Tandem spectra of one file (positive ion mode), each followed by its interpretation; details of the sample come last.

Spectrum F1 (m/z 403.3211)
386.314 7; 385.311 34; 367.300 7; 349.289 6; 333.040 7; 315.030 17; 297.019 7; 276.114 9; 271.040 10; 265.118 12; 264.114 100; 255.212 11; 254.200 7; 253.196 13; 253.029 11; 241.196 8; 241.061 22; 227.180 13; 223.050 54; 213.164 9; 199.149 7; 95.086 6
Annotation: Best ion formula, uncertain: C26H43O3+. This scan alone may not settle the call. Much of the strong signal is not assigned to this ion. tR 16.3 min.

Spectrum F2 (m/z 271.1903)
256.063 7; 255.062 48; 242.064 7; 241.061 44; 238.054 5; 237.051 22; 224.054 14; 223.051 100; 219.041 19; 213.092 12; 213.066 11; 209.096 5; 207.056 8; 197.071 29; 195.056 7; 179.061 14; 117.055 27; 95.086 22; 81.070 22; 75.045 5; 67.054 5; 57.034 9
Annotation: Best ion formula, uncertain: C15H27O4+. The call may need more than this one scan. Much of the strong signal is not assigned to this ion. tR 16.3 min.

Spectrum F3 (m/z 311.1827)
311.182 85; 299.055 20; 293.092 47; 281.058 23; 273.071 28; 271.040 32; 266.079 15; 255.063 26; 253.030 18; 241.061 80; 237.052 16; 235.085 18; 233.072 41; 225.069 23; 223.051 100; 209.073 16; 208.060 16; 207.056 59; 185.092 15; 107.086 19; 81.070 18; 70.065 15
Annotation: Small ions: 107.086 C8H11+, 81.070 C6H9+, 70.065 C4H8N+. Formula: undetermined. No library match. tR 16.3 min.

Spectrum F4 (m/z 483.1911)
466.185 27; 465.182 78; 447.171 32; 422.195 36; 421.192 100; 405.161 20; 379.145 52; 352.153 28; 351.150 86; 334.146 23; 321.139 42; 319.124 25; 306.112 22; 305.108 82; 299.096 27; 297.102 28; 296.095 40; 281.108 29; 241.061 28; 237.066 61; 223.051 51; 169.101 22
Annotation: Losses from the precursor: H2O to 465.182, 2 H2O to 447.171, C5H8O4 to 351.150, C6H10O5 to 321.139. Small ions: 169.101 C13H13+. Tentative formulas, best first: C19H36N2O8PS+, score 0.24; C24H32N2NaO5S+, score 0.11. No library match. tR 16.4 min.

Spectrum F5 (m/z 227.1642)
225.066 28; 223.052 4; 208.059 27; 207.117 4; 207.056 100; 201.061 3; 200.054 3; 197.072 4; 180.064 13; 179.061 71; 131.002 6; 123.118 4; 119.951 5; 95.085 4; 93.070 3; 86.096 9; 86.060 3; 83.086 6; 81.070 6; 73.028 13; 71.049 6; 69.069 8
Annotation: Best ion formula, uncertain: C13H23O3+. Much of the strong signal is not assigned to this ion. tR 16.6 min.

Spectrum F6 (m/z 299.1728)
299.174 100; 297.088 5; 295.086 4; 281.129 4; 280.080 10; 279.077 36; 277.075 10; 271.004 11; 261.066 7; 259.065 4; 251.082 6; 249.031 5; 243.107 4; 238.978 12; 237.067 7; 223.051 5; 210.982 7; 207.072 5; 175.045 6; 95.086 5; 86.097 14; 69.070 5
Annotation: Small ions: 95.086 C7H11+, 86.097 C5H12N+, 69.070 C5H9+. Commonly read as 86.097 (leucine or isoleucine immonium), though other structures fit. Formula: undetermined. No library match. tR 16.7 min.

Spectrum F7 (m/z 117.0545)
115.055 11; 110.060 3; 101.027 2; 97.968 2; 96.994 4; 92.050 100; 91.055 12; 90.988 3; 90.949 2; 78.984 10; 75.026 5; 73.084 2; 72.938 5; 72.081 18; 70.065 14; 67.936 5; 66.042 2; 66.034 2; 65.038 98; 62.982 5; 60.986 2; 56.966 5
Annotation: Small ions: 65.038 C5H5+. Formula: undetermined. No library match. tR 16.7 min.

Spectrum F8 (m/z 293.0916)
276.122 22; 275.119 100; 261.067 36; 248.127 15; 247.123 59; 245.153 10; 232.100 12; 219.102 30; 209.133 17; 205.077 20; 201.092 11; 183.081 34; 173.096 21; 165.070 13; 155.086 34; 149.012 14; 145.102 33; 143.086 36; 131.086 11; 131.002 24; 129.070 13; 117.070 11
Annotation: Losses from the precursor: CH4O to 261.067. Small ions: 155.086 C12H11+, 145.102 C11H13+, 143.086 C11H11+, 131.086 C10H11+, 129.070 C10H9+, 117.070 C9H9+. Formula: undetermined. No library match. tR 16.9 min.

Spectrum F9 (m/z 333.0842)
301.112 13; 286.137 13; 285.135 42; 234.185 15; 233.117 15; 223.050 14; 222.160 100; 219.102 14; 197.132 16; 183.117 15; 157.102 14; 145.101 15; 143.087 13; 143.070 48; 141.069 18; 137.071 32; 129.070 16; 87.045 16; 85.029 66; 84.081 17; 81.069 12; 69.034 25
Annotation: Small ions: 143.087 C11H11+, 143.070 C7H11O3+, 137.071 C7H9N2O+, 129.070 C10H9+, 87.045 C4H7O2+, 85.029 C4H5O2+, 84.081 C5H10N+, 81.069 C6H9+, 69.034 C4H5O+. Commonly read as 84.081 (lysine or pipecolate immonium), though other structures fit. Formula: undetermined. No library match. tR 16.9 min.

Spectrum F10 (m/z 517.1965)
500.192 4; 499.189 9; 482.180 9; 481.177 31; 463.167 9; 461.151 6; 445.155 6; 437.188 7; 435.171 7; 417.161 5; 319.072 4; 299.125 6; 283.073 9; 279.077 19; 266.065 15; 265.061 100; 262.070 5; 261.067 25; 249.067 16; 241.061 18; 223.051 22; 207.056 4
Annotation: Best ion formula, uncertain: C29H29N2O7+. tR 17.0 min.
Fragment ions: 223.051 = C13H7N2O2+ | 241.061 = C13H9N2O3+ | 249.067 = C15H9N2O2+ | 261.067 = C16H9N2O2+ | 265.061 = C15H9N2O3+ | 279.077 = C16H11N2O3+ | 283.073 = C15H11N2O4+ | 299.125 = C13H19N2O6+ | 319.072 = C18H11N2O4+ | 417.161 = C28H21N2O2+ | 435.171 = C28H23N2O3+ | 437.188 = C28H25N2O3+ | 445.155 = C29H21N2O3+ | 463.167 = C29H23N2O4+ | 481.177 = C29H25N2O5+ | 499.189 = C29H27N2O6+

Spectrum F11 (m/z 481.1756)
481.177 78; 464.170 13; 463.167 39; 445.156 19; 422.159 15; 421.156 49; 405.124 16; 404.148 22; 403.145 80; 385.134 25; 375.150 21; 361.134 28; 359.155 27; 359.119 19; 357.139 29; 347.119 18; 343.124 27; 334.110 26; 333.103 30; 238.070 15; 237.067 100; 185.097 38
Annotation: Best ion formula, uncertain: C29H25N2O5+. tR 17.1 min.
Fragment ions: 185.097 = C13H13O+ | 237.067 = C14H9N2O2+ | 333.103 = C23H13N2O+ | 334.110 = C23H14N2O+• | 343.124 = C25H15N2+ | 347.119 = C24H15N2O+ | 357.139 = C26H17N2+ | 359.119 = C25H15N2O+ | 359.155 = C26H19N2+ | 361.134 = C25H17N2O+ | 375.150 = C26H19N2O+ | 385.134 = C27H17N2O+ | 403.145 = C27H19N2O2+ | 405.124 = C26H17N2O3+ | 421.156 = C27H21N2O3+ | 445.156 = C29H21N2O3+ | 463.167 = C29H23N2O4+ | 481.177 = C29H25N2O5+ (precursor)

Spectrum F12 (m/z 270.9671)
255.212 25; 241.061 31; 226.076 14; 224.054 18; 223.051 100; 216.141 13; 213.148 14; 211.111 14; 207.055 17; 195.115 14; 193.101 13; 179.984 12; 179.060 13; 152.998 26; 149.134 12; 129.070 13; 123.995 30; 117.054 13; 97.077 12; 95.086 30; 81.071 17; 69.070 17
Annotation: Small ions: 69.070 C5H9+. Formula: undetermined. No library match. tR 17.3 min.

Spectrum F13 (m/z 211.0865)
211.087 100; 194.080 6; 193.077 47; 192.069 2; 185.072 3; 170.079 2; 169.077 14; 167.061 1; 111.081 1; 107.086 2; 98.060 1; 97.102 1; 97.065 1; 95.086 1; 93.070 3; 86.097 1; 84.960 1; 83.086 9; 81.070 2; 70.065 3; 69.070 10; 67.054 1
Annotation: [M+H]+ of C13H10N2O; a weak lead is 1-acetyl beta carboline, CC(=O)c1nccc2c1[nH]c1ccccc12 or something close to it. tR 17.3 min.
Fragment ions: 169.077 = C11H9N2+ | 185.072 = C11H9N2O+ | 193.077 = C13H9N2+ | 211.087 = C13H11N2O+ (precursor)
Possible structures for C13H10N2O [M+H]+ (probability): 1-acetyl beta carboline, CC(=O)c1nccc2c1[nH]c1ccccc12, p=0.34 | 1-perimidin-4-ylideneethanol, CC(O)=c1ccc2cccc3ncnc1c23, p=0.07 | something else, p=0.59

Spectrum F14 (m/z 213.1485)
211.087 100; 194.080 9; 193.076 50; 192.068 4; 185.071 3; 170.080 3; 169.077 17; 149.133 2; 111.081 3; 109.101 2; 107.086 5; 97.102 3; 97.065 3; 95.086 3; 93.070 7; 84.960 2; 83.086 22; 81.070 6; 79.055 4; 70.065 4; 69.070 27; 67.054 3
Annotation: Best ion formula, uncertain: C12H21O3+. Much of the strong signal is not assigned to this ion. tR 17.4 min.

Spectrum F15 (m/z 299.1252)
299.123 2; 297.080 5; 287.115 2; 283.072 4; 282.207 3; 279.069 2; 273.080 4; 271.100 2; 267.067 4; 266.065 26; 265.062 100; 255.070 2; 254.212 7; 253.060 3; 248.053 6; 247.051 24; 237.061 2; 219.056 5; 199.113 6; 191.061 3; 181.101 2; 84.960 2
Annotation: Likely metal adduct ion. tR 17.5 min.

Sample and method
Sample origin: Pseudomonas aurantiaca
Instrument: maXis
Preparation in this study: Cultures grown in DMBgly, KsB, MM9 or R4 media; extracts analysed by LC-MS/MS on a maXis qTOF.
This injection: medium: KsB; strain: PB-St2
Study: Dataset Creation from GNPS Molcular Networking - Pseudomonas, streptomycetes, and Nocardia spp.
